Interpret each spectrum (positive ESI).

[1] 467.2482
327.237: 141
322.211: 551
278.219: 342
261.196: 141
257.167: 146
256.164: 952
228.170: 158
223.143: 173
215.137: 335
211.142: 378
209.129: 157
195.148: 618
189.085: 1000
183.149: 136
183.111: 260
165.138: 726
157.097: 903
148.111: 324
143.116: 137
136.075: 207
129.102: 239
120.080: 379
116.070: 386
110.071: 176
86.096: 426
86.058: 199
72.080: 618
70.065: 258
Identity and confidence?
C22H35N4O7+; most likely C22H34N4O7 as [M+H]+. No structure assigned. A better scan would help confirm this. (p = 0.80). Retention 3.6 min.
Chance of each structure for C22H34N4O7 [M+H]+: CC(C)CC(NC(=O)C(NC(=O)C(N)Cc1ccccc1)C(C)O)C(=O)NC(CO)C(=O)O (in silico) (0.08); CCC(C)C(NC(=O)C(NC(=O)C(N)Cc1ccccc1)C(C)O)C(=O)NC(CO)C(=O)O (in silico) (0.03); other (0.89)
Assigned peaks: 70.065 C4H8N+; 72.080 C4H10N+; 86.096 C5H12N+; 110.071 C5H8N3+; 116.070 C5H10NO2+; 120.080 C8H10N+; 129.102 C6H13N2O+; 136.075 C8H10NO+; 148.111 C10H14N+; 157.097 C7H13N2O2+; 165.138 C10H17N2+; 183.111 C9H15N2O2+; 183.149 C10H19N2O+; 189.085 C7H13N2O4+; 195.148 C11H19N2O+; 211.142 C11H19N2O2+; 215.137 C10H19N2O3+; 223.143 C12H19N2O2+; 256.164 C12H22N3O3+; 322.211 C17H28N3O3+; 327.237 C16H31N4O3+

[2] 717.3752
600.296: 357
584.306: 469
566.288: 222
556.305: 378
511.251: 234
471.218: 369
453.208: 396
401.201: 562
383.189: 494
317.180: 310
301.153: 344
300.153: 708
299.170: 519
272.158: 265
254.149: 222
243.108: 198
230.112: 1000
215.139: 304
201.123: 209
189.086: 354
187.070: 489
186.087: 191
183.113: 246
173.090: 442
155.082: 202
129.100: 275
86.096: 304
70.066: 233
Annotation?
C30H53N8O12+; most likely C30H52N8O12 as [M+H]+. No structure assigned. A better scan would help confirm this. (p = 0.80). Retention 3.6 min.
Assigned peaks: 86.096 C5H12N+; 173.090 C7H13N2O3+; 187.070 C7H11N2O4+; 189.086 C7H13N2O4+; 230.112 C9H16N3O4+; 254.149 C12H20N3O3+; 272.158 C12H22N3O4+; 299.170 C13H23N4O4+; 300.153 C13H22N3O5+; 301.153 C17H21N2O3+; 401.201 C17H29N4O7+; 453.208 C23H33O9+

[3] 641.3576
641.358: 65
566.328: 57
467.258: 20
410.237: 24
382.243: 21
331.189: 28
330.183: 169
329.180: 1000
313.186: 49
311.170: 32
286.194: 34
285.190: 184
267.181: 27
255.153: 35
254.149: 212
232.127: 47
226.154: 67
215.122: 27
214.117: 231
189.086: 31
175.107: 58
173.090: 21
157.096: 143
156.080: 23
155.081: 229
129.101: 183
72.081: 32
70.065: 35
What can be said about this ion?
[M+H]+ of C28H48N8O9; a weak lead is CC(C)C(NC(=O)CN)C(=O)NCC(=O)NC(C(=O)N1CCCC1C(=O)NCC(=O)NC(C(=O)NCC(=O)O)C(C)C)C(C)C or something close to it. (p = 0.60). Retention 3.6 min.
Chance of each structure for C28H48N8O9 [M+H]+: CC(C)C(NC(=O)CN)C(=O)NCC(=O)NC(C(=O)N1CCCC1C(=O)NCC(=O)NC(C(=O)NCC(=O)O)C(C)C)C(C)C (0.60); other (0.40)
Assigned peaks: 129.101 C6H13N2O+; 155.081 C7H11N2O2+; 157.096 C7H13N2O2+; 175.107 C7H15N2O3+; 214.117 C9H16N3O3+; 226.154 C11H20N3O2+; 232.127 C9H18N3O4+; 254.149 C12H20N3O3+; 285.190 C13H25N4O3+; 641.358 C28H49N8O9+ (precursor)

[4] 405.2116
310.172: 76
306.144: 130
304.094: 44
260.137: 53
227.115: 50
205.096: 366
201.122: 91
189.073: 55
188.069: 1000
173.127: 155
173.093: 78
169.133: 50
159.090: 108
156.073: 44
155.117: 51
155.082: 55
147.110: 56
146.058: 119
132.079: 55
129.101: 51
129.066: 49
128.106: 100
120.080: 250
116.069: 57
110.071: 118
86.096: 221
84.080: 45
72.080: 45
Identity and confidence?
[M+H]+ of C20H28N4O5; a weak lead is CC(C)C(N)C(=O)NC(C(=O)NC(Cc1c[nH]c2ccccc12)C(=O)O)C(C)O or something close to it. Likely class: Polypeptides. (p = 0.70). Retention 3.6 min.
Chance of each structure for C20H28N4O5 [M+H]+: CC(C)C(N)C(=O)NC(C(=O)NC(Cc1c[nH]c2ccccc12)C(=O)O)C(C)O (0.70); other (0.30)
Assigned peaks: 72.080 C4H10N+; 84.080 C5H10N+; 86.096 C5H12N+; 110.071 C5H8N3+; 120.080 C8H10N+; 128.106 C7H14NO+; 129.101 C6H13N2O+; 146.058 C7H6N4+•; 155.117 C8H15N2O+; 159.090 C10H11N2+; 169.133 C9H17N2O+; 173.127 C8H17N2O2+; 188.069 C11H10NO2+; 201.122 C9H17N2O3+; 205.096 C11H13N2O2+; 260.137 C14H18N3O2+

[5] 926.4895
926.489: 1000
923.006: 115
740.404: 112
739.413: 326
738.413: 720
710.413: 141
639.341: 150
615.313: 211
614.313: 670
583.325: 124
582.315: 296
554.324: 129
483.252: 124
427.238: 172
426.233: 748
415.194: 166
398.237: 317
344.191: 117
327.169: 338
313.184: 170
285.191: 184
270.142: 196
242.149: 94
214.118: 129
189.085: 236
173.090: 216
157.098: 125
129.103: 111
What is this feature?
No annotation. Retention 3.6 min.

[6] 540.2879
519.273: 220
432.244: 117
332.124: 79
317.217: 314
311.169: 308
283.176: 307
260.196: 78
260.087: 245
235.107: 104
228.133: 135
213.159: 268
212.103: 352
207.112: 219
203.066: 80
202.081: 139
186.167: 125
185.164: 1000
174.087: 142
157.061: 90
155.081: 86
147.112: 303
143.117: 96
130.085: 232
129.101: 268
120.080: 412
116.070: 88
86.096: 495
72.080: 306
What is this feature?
Low-mass fragments fit 155.081 C7H11N2O2+, 147.112 C6H15N2O2+, 143.117 C7H15N2O+, 129.101 C6H13N2O+, 120.080 C8H10N+, 116.070 C5H10NO2+, 86.096 C5H12N+, 72.080 C4H10N+. Commonly read as 120.080 (phenylalanine immonium), 86.096 (leucine or isoleucine immonium), though other structures fit. Retention 3.7 min.

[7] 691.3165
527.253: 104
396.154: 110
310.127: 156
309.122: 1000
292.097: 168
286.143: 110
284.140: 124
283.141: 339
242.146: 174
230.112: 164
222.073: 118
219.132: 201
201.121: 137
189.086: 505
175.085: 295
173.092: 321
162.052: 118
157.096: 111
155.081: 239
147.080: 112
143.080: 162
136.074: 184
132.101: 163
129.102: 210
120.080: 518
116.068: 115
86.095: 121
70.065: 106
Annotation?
Best ion formula, uncertain: C33H47N4O12+. A better scan would help confirm this. (p = 0.69). Retention 3.7 min.
Assigned peaks: 70.065 C4H8N+; 86.095 C5H12N+; 120.080 C8H10N+; 129.102 C6H13N2O+; 132.101 C6H14NO2+; 136.074 C8H10NO+; 143.080 C6H11N2O2+; 147.080 C10H11O+; 155.081 C7H11N2O2+; 157.096 C7H13N2O2+; 175.085 C10H11N2O+; 189.086 C7H13N2O4+; 219.132 C9H19N2O4+; 222.073 C9H10N4O3+•; 230.112 C9H16N3O4+; 283.141 C14H21NO5+•; 284.140 C18H20O3+•; 292.097 C6H18N3O10+; 309.122 C18H17N2O3+; 396.154 C21H22N3O5+

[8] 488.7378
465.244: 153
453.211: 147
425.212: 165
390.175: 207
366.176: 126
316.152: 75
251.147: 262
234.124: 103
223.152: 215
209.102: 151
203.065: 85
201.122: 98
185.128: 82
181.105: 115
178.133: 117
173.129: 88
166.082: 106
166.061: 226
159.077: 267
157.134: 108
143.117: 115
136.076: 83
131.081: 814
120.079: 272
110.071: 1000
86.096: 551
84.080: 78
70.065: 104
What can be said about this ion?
Low-mass fragments fit 131.081 C5H11N2O2+, 110.071 C5H8N3+, 86.096 C5H12N+, 84.080 C5H10N+. Commonly read as 110.071 (histidine immonium), 86.096 (leucine or isoleucine immonium), though other structures fit. Retention 3.7 min.

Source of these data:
Organism: Acinonyx jubatus
Mass spectrometer: maXis
Time: Pre-transition
Material: feces
Method: C18 positive ESI maXis
Treatment: diet change to new meat diet
Health: healthy
Dataset: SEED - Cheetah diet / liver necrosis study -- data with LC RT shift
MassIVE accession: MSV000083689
